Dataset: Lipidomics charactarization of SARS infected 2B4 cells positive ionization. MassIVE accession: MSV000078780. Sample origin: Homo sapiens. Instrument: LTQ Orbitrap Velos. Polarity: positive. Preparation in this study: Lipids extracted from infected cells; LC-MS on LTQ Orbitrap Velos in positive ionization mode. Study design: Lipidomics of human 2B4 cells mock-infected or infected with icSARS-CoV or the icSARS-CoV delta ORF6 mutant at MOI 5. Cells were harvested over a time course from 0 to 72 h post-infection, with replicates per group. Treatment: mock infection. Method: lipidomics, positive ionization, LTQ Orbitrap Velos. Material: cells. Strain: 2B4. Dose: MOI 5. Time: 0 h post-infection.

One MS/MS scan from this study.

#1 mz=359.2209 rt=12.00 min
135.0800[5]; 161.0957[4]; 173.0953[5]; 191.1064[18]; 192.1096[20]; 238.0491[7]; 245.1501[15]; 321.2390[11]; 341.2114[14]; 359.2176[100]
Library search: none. Formula: undetermined. Losses from the precursor: H2O to 341.2114. By mass alone: 135.0800 C9H11O+.
